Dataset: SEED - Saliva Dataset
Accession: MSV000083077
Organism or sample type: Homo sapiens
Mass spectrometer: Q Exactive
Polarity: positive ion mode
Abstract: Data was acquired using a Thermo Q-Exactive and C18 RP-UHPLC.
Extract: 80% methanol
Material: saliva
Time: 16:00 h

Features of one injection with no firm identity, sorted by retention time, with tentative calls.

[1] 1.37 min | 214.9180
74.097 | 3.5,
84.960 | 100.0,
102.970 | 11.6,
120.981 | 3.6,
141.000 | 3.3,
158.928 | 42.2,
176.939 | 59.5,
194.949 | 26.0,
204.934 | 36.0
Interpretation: Reads as inorganic or metal-containing ion.

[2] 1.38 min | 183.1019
71.050 | 17.2 C4H7O+ loss of C6H8O2,
81.070 | 5.1 C6H9+ loss of C4H6O3,
95.050 | 7.0 C6H7O+ loss of C4H8O2,
95.086 | 8.2 C7H11+ loss of C3H4O3,
97.029 | 10.0 C5H5O2+ loss of C5H10O,
99.044 | 100.0 C5H7O2+ loss of C5H8O,
109.065 | 4.4 C7H9O+ loss of C3H6O2,
113.964 | 6.8,
123.081 | 9.8 C8H11O+ loss of C2H4O2,
125.023 | 38.0 C6H5O3+ loss of C4H10,
125.060 | 17.7 C7H9O2+ loss of C3H6O,
127.075 | 4.9 C7H11O2+ loss of C3H4O,
133.029 | 31.2,
137.060 | 19.4 C8H9O2+ loss of C2H6O,
137.096 | 16.6 C9H13O+ loss of CH2O2,
138.091 | 5.7,
155.107 | 6.7 C9H15O2+ loss of CO,
155.975 | 17.3,
165.055 | 50.7,
165.091 | 17.3 C10H13O2+ loss of H2O,
177.957 | 20.2,
183.101 | 45.4 precursor
Interpretation: Likely formula C10H14O3 ([M+H]+, ion C10H15O3+).

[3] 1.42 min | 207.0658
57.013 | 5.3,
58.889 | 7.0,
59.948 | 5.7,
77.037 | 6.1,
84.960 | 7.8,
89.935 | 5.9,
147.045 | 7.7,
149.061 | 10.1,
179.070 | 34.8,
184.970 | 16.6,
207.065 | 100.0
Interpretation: Composition C11H11O4+; not identified further.

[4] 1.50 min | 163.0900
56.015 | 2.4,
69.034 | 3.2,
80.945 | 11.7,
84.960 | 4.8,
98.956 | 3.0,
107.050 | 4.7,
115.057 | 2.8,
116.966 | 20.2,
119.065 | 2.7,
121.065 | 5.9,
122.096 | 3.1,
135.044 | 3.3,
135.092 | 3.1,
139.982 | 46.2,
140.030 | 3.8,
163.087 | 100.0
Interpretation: Unassigned.

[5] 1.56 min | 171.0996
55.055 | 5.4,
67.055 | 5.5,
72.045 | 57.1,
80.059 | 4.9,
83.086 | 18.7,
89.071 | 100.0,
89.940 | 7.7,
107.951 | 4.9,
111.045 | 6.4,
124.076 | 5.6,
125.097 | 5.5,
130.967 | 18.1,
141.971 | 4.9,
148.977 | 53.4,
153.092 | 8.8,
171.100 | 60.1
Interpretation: Best ion formula, uncertain: C7H16NaO3+. This ion alone may not settle the call. Much of the strong signal is not assigned to this ion.

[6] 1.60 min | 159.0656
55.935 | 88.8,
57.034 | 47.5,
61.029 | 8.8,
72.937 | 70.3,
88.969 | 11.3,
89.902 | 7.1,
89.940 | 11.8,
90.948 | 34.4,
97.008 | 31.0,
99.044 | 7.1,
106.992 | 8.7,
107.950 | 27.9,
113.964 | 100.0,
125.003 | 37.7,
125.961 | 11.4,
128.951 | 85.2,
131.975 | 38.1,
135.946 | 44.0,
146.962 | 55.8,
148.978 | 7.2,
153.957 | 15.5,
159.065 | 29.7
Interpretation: Best ion formula, uncertain: C7H11O4+. A better scan would help confirm this. Much of the strong signal is not assigned to this ion.

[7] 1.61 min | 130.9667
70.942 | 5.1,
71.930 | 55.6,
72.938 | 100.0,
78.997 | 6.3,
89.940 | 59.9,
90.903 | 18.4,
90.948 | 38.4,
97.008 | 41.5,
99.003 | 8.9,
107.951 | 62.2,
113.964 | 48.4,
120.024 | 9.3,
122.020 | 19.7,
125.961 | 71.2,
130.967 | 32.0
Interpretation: Probably not a sample metabolite as such: iron adduct ion, FeC2H5NO2+.

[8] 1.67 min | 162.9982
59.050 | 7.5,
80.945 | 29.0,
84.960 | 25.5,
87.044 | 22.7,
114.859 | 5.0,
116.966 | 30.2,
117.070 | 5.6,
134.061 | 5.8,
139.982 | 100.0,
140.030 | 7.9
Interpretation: Reads as inorganic or metal-containing ion.

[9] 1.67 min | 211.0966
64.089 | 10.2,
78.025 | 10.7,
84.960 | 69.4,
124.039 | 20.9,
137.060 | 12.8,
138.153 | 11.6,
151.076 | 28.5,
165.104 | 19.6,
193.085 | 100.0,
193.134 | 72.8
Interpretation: Composition C11H15O4+; not identified further. A better scan would help confirm this.

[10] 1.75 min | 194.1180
58.066 | 16.5 C3H8N+ loss of C8H8O2,
89.060 | 5.2,
107.049 | 3.2 C7H7O+ loss of C4H9NO,
135.044 | 52.9 C8H7O2+ loss of C3H9N,
194.118 | 100.0 precursor
Interpretation: Tentatively (4-carboxyphenyl)methyl-trimethylazanium, C[N+](C)(C)Cc1ccc(C(=O)O)cc1 (C11H16NO2, [M]+).
Candidates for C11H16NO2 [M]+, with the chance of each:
- (4-carboxyphenyl)methyl-trimethylazanium, C[N+](C)(C)Cc1ccc(C(=O)O)cc1: 0.57
- (3-carboxyphenyl)methyl-trimethylazanium, C[N+](C)(C)Cc1cccc(C(=O)O)c1: 0.06
- something else: 0.37

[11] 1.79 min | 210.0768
51.074 | 3.8,
84.960 | 16.0,
114.094 | 3.7,
137.061 | 3.9,
151.040 | 7.0 C8H7O3+ loss of C2H5NO,
151.076 | 6.4 C9H11O2+ loss of CHNO2,
158.110 | 5.0,
164.071 | 100.0 C9H10NO2+ loss of CH2O2,
165.073 | 6.7,
165.104 | 6.1,
176.980 | 4.8,
186.966 | 29.5,
192.066 | 33.7 C10H10NO3+ loss of H2O,
192.102 | 4.7,
198.225 | 4.1,
210.077 | 16.7 precursor
Interpretation: Likely formula C10H11NO4 ([M+H]+, ion C10H12NO4+).

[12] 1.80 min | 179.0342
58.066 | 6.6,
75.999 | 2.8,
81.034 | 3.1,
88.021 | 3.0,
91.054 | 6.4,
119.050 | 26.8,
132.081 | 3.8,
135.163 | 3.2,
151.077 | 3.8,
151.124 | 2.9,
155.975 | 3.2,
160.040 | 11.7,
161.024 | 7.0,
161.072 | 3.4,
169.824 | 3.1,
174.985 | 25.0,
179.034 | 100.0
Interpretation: Likely formula C9H6O4 ([M+H]+, ion C9H7O4+).

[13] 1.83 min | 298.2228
59.050 | 6.0 C3H7O+,
87.045 | 17.9 C4H7O2+,
89.060 | 100.0 C4H9O2+,
103.039 | 30.2 C4H7O3+ loss of C9H25NO3,
133.086 | 39.2 C6H13O3+ loss of C7H19NO3,
151.097 | 19.0 C6H15O4+ loss of C7H17NO2,
152.118 | 4.6,
163.013 | 4.5,
177.113 | 8.5,
195.123 | 52.4 C8H19O5+ loss of C5H13NO,
253.165 | 64.4 C11H25O6+ loss of C2H7N
Interpretation: Best ion formula, uncertain: C13H32NO6+.

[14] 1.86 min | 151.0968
67.055 | 5.6 C5H7+ loss of CH8O4,
75.004 | 3.1,
79.055 | 4.3 C6H7+ loss of H8O4,
86.993 | 3.9,
89.060 | 100.0 C4H9O2+ loss of C2H6O2,
91.054 | 4.7,
92.900 | 4.1,
95.049 | 8.5,
105.070 | 6.2,
107.086 | 5.5,
121.077 | 4.5,
123.044 | 4.6,
123.081 | 4.4,
134.061 | 6.1
Interpretation: [M+H]+ of C6H14O4; a weak lead is Triethylene glycol, OCCOCCOCCO or something close to it. Likely class: Organooxygen compounds.
Candidates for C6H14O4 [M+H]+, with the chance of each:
- Triethylene glycol, OCCOCCOCCO: 0.48
- something else: 0.52

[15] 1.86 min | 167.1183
84.960 | 22.7,
108.081 | 4.0,
116.967 | 9.0,
121.065 | 4.1 C8H9O+ loss of CH6N2,
123.092 | 30.6 C7H11N2+ loss of C2H4O,
139.076 | 3.2,
139.086 | 3.2,
139.983 | 4.7,
146.060 | 3.5,
149.108 | 100.0 C9H13N2+ loss of H2O,
150.111 | 4.0,
167.118 | 92.5 precursor
Interpretation: Likely formula C9H14N2O ([M+H]+, ion C9H15N2O+).

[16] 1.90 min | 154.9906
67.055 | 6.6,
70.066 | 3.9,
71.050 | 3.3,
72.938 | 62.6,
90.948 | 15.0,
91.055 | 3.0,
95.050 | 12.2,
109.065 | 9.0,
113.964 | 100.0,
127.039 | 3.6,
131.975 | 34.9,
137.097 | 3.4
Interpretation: Reads as inorganic or metal-containing ion.

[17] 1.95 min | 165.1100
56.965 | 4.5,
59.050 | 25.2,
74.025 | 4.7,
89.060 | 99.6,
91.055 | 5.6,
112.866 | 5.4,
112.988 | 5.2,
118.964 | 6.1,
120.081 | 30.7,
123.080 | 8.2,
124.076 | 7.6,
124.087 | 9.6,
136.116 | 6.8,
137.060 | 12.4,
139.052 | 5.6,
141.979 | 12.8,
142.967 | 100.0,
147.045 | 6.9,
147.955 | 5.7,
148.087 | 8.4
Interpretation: By mass alone: 89.060 C4H9O2+. Possible markers: 89.060 (polyethylene glycol unit).

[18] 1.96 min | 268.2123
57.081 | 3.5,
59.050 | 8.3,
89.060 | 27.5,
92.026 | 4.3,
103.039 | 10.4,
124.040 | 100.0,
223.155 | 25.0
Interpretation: Losses from the precursor: C2H7N to 223.155. By mass alone: 59.050 C3H7O+.

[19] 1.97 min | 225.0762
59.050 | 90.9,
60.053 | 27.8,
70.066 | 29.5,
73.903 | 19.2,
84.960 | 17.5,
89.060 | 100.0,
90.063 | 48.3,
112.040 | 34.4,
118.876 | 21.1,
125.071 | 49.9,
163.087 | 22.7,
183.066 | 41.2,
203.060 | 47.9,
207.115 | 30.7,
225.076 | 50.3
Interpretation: Losses from the precursor: C2H2O to 183.066. By mass alone: 89.060 C4H9O2+, 70.066 C4H8N+, 59.050 C3H7O+. Possible markers: 89.060 (polyethylene glycol unit), 70.066 (proline immonium).

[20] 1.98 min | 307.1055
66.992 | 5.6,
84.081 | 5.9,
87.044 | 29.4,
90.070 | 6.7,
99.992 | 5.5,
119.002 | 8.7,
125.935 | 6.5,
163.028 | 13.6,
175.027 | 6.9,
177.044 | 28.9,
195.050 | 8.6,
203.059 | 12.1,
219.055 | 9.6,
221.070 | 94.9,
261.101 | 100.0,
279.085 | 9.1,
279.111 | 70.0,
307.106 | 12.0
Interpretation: Reads as metal adduct ion.

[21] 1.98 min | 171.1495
56.966 | 5.4,
59.017 | 3.5,
72.045 | 60.2 C3H6NO+ loss of C6H13N,
83.086 | 16.0 C6H11+ loss of C3H8N2O,
89.071 | 72.3 C3H9N2O+ loss of C6H10,
89.940 | 7.3,
107.951 | 8.3,
123.918 | 3.2,
124.042 | 3.6,
125.961 | 8.4,
130.967 | 19.9,
148.019 | 5.7,
148.977 | 54.3,
154.124 | 3.9,
167.941 | 3.7,
171.150 | 100.0 precursor
Interpretation: Tentatively 3-Cyclohexyl-1,1-dimethylurea, CN(C)C(=O)NC1CCCCC1 (C9H18N2O, [M+H]+).
Candidates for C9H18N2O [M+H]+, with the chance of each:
- 3-Cyclohexyl-1,1-dimethylurea, CN(C)C(=O)NC1CCCCC1: 0.59
- something else: 0.41

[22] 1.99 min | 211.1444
84.960 | 7.7,
165.139 | 10.3 C10H17N2+ loss of CH2O2,
193.134 | 100.0 C11H17N2O+ loss of H2O,
194.138 | 3.1,
211.145 | 87.7 precursor
Interpretation: Tentatively 8-(1H-imidazol-5-yl)octanoic acid, O=C(O)CCCCCCCc1cnc[nH]1 (C11H18N2O2, [M+H]+).
Candidates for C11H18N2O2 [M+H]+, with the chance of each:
- 8-(1H-imidazol-5-yl)octanoic acid, O=C(O)CCCCCCCc1cnc[nH]1: 0.54
- something else: 0.46
